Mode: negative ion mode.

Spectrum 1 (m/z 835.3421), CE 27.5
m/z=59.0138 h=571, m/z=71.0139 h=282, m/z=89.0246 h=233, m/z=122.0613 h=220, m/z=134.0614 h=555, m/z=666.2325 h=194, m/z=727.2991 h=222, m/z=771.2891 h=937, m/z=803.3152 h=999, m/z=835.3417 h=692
Ion formula probably C42H51N4O14-.
Peak formulas, by exact mass: 835.3417 C42H51N4O14- precursor; 803.3152 C41H47N4O13- (loss of CH4O); 771.2891 C40H43N4O12- (loss of C2H8O2); 666.2325 C33H36N3O12- (loss of C9H15NO2); 134.0614 C8H8NO-; 122.0613 C7H8NO-; 89.0246 C3H5O3-; 71.0139 C3H3O2-; 59.0138 C2H3O2-

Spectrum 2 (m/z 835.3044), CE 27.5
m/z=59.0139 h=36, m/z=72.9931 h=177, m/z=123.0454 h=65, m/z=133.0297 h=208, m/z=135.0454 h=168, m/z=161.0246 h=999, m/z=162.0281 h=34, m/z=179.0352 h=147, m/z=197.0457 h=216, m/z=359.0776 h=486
Low-mass fragments fit 123.0454 C7H7O2-, 72.9931 C2HO3-. Formula: undetermined. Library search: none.

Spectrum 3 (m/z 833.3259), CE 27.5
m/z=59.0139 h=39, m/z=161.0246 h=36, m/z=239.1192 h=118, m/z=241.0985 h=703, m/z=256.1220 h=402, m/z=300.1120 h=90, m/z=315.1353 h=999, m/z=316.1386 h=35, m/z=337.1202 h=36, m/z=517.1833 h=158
Ion formula probably C42H49N4O14-.
Peak formulas, by exact mass: 517.1833 C25H29N2O10-; 315.1353 C17H19N2O4-; 256.1220 C15H16N2O2-•; 241.0985 C14H13N2O2-; 239.1192 C15H15N2O-

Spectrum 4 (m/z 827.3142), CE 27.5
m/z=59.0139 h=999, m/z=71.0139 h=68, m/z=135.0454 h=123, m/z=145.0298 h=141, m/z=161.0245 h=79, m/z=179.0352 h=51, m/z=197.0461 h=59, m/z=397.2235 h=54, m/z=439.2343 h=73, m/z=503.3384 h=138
Low-mass fragments fit 71.0139 C3H3O2-, 59.0139 C2H3O2-. Formula: undetermined. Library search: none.

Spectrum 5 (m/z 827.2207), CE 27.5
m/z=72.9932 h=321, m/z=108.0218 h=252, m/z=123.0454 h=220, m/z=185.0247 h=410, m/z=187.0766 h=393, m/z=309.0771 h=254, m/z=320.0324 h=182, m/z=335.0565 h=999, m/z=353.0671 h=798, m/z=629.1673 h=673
Low-mass fragments fit 123.0454 C7H7O2-, 72.9932 C2HO3-. Formula: undetermined. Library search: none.

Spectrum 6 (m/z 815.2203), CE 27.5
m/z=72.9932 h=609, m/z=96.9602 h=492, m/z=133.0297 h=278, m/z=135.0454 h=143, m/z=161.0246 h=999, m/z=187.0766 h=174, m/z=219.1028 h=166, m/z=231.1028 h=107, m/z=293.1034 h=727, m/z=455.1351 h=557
Low-mass fragments fit 72.9932 C2HO3-. Formula: undetermined. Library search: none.

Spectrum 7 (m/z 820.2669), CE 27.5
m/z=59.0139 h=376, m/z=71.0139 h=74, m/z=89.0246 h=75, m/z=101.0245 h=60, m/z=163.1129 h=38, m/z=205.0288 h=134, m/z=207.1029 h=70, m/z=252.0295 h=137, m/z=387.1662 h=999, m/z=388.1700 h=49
Low-mass fragments fit 101.0245 C4H5O3-, 89.0246 C3H5O3-, 71.0139 C3H3O2-, 59.0139 C2H3O2-. Formula: undetermined. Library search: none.

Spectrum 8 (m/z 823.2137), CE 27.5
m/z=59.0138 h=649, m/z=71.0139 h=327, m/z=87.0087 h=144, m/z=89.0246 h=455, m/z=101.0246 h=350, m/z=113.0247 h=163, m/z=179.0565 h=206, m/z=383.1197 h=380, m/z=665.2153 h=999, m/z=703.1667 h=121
Low-mass fragments fit 113.0247 C5H5O3-, 101.0246 C4H5O3-, 89.0246 C3H5O3-, 87.0087 C3H3O3-, 71.0139 C3H3O2-, 59.0138 C2H3O2-. Formula: undetermined. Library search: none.

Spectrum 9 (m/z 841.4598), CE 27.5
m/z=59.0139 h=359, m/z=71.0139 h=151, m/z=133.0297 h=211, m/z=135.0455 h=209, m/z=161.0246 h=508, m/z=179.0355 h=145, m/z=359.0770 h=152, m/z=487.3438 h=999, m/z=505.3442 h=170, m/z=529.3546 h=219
Likely 3-Ara-28-Glc-Bayogenin, CC1(C)CCC2(C(=O)OC3OC(CO)C(O)C(O)C3O)CCC3(C)C(=CCC4C5(C)CC(O)C(OC6OCC(O)C(O)C6O)C(C)(CO)C5CCC43C)C2C1 or a close isomer (C41H66O14, [M+CH3COO]-).
Peak formulas, by exact mass: 529.3546 C32H49O6-; 487.3438 C30H47O5-; 359.0770 C18H15O8-; 179.0355 C9H7O4-; 161.0246 C9H5O3-; 135.0455 C8H7O2-; 133.0297 C8H5O2-; 71.0139 C3H3O2-; 59.0139 C2H3O2-

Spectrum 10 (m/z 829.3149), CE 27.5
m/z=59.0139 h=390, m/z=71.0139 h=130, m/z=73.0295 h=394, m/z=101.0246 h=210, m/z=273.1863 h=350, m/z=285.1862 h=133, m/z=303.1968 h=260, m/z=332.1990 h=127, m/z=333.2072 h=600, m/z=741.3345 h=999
Low-mass fragments fit 101.0246 C4H5O3-, 73.0295 C3H5O2-, 71.0139 C3H3O2-, 59.0139 C2H3O2-. Formula: undetermined. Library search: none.

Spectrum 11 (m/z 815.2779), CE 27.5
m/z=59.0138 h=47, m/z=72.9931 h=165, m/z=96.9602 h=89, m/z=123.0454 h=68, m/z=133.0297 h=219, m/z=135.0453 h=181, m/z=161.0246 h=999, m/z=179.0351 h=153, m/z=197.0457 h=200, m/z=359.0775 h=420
Low-mass fragments fit 123.0454 C7H7O2-, 72.9931 C2HO3-. Formula: undetermined. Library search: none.

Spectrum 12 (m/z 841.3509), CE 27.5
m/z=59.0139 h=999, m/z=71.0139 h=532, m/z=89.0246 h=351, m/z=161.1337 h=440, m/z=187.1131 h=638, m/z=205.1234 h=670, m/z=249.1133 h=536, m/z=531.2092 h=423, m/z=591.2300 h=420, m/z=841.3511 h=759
Ion formula probably C40H57O19-.
Peak formulas, by exact mass: 841.3511 C40H57O19- precursor; 591.2300 C26H39O15-; 531.2092 C24H35O13-; 249.1133 C14H17O4-; 205.1234 C13H17O2-; 187.1131 C13H15O-; 161.1337 C12H17-; 89.0246 C3H5O3-; 71.0139 C3H3O2-; 59.0139 C2H3O2-

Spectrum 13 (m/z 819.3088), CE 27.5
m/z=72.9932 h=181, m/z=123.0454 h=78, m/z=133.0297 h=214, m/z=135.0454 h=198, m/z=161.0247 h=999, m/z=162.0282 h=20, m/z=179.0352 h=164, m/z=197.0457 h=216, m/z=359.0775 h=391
Low-mass fragments fit 123.0454 C7H7O2-, 72.9932 C2HO3-. Formula: undetermined. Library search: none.

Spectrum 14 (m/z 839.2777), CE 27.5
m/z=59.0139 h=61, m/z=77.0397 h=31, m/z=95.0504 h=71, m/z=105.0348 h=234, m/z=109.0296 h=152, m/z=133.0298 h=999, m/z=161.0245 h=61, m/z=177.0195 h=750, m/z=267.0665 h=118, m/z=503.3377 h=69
Ion formula probably C42H47O18-.
Peak formulas, by exact mass: 267.0665 C16H11O4-; 177.0195 C9H5O4-; 161.0245 C9H5O3-; 133.0298 C8H5O2-; 109.0296 C6H5O2-; 105.0348 C7H5O-; 95.0504 C6H7O-; 59.0139 C2H3O2-

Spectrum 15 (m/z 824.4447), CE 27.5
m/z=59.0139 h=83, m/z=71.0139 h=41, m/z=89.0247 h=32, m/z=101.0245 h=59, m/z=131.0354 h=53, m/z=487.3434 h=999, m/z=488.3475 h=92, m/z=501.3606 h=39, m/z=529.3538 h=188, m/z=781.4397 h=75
Ion formula probably C42H66NO15-.
Peak formulas, by exact mass: 781.4397 C41H65O14- (loss of HNCO); 529.3538 C32H49O6-; 487.3434 C30H47O5-; 131.0354 C5H7O4-; 101.0245 C4H5O3-; 71.0139 C3H3O2-; 59.0139 C2H3O2-

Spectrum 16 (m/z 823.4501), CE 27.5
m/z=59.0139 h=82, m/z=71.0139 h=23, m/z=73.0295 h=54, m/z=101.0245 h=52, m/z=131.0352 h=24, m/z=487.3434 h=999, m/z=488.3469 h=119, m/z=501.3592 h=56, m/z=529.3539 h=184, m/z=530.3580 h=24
Ion formula probably C43H67O15-.
Peak formulas, by exact mass: 529.3539 C32H49O6-; 501.3592 C31H49O5-; 487.3434 C30H47O5-; 101.0245 C4H5O3-; 73.0295 C3H5O2-; 59.0139 C2H3O2-

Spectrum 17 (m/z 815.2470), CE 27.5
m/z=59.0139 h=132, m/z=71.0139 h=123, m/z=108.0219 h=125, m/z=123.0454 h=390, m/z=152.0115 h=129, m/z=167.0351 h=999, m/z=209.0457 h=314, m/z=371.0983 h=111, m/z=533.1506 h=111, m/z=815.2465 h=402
Low-mass fragments fit 123.0454 C7H7O2-, 71.0139 C3H3O2-, 59.0139 C2H3O2-. Formula: undetermined. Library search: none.

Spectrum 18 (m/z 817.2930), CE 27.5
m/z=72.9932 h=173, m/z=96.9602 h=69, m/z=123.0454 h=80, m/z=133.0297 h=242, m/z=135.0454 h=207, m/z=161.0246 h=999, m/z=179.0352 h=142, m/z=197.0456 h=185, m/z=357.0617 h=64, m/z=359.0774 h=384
Low-mass fragments fit 123.0454 C7H7O2-, 72.9932 C2HO3-. Formula: undetermined. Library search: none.

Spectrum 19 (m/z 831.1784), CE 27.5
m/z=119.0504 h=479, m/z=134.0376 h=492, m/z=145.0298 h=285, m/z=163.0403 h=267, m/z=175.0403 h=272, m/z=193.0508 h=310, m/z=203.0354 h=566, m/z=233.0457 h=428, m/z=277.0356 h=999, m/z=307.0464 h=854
Formula: undetermined. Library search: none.

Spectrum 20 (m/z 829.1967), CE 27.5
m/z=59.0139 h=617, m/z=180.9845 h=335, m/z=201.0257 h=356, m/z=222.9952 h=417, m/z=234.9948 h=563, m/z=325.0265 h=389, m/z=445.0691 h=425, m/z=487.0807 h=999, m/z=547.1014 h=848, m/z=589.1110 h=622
Low-mass fragments fit 59.0139 C2H3O2-. Formula: undetermined. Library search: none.

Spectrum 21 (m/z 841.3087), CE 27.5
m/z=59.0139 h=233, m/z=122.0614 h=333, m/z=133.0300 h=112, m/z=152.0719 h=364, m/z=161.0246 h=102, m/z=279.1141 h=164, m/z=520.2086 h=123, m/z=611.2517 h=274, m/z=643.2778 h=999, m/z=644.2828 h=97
Low-mass fragments fit 152.0719 C8H10NO2-, 122.0614 C7H8NO-, 59.0139 C2H3O2-. Formula: undetermined. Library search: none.

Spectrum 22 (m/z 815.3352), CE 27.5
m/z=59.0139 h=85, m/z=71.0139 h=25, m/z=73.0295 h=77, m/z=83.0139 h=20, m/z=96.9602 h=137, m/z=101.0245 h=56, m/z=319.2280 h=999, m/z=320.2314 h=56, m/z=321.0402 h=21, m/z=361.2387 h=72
Low-mass fragments fit 101.0245 C4H5O3-, 73.0295 C3H5O2-, 59.0139 C2H3O2-. Formula: undetermined. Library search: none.

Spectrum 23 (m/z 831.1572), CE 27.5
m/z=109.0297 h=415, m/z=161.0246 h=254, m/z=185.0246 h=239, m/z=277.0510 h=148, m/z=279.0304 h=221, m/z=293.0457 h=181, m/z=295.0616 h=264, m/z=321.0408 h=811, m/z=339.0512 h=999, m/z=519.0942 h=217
Low-mass fragments fit 109.0297 C6H5O2-. Formula: undetermined. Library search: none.

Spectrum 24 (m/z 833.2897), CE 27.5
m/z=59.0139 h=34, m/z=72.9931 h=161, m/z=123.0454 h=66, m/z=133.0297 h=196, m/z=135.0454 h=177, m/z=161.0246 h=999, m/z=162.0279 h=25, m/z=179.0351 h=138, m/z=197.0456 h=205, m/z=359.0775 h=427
Low-mass fragments fit 123.0454 C7H7O2-, 72.9931 C2HO3-. Formula: undetermined. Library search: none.

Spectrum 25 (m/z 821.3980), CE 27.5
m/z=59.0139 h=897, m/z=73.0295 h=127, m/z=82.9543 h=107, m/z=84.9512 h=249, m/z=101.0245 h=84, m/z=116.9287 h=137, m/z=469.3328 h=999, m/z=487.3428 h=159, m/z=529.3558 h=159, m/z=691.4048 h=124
Ion formula probably C43H57N4O12-.
Peak formulas, by exact mass: 487.3428 C30H47O5-; 101.0245 C4H5O3-; 73.0295 C3H5O2-; 59.0139 C2H3O2-

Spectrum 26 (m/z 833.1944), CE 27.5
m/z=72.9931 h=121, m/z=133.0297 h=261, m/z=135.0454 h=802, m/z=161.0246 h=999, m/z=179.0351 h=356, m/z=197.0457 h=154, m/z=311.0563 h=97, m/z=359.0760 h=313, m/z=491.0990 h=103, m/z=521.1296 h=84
Ion formula probably C41H37O19-.
Peak formulas, by exact mass: 521.1296 C24H25O13-; 491.0990 C26H19O10-; 311.0563 C17H11O6-; 197.0457 C9H9O5-; 179.0351 C9H7O4-; 161.0246 C9H5O3-; 135.0454 C8H7O2-; 133.0297 C8H5O2-; 72.9931 C2HO3-

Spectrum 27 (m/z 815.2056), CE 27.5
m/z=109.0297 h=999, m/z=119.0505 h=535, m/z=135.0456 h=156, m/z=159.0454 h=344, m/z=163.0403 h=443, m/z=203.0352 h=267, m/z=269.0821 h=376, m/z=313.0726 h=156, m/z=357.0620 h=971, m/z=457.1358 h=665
Ion formula probably C38H39O20-.
Peak formulas, by exact mass: 457.1358 C20H25O12-; 357.0620 C18H13O8-; 313.0726 C17H13O6-; 269.0821 C16H13O4-; 203.0352 C11H7O4-; 163.0403 C9H7O3-; 159.0454 C10H7O2-; 135.0456 C8H7O2-; 119.0505 C8H7O-; 109.0297 C6H5O2-

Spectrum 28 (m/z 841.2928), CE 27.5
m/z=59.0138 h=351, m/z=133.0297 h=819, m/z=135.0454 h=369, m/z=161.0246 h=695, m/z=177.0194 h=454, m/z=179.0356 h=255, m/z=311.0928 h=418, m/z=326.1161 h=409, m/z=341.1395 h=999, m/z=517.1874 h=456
Ion formula probably C42H49O18-.
Peak formulas, by exact mass: 517.1874 C30H29O8-; 341.1395 C20H21O5-; 326.1161 C19H18O5-•; 311.0928 C18H15O5-; 179.0356 C9H7O4-; 177.0194 C9H5O4-; 161.0246 C9H5O3-; 135.0454 C8H7O2-; 133.0297 C8H5O2-; 59.0138 C2H3O2-

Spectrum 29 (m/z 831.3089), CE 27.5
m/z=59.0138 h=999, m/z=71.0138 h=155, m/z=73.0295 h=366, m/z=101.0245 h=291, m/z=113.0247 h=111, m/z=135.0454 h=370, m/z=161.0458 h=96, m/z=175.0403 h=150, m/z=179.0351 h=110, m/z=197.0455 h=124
Low-mass fragments fit 161.0458 C6H9O5-, 113.0247 C5H5O3-, 101.0245 C4H5O3-, 73.0295 C3H5O2-, 71.0138 C3H3O2-, 59.0138 C2H3O2-. Formula: undetermined. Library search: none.

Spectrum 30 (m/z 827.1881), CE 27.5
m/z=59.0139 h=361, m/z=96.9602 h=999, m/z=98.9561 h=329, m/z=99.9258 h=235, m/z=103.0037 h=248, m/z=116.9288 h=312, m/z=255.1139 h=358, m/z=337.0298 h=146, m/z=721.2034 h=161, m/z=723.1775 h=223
Low-mass fragments fit 103.0037 C3H3O4-, 59.0139 C2H3O2-. Formula: undetermined. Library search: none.
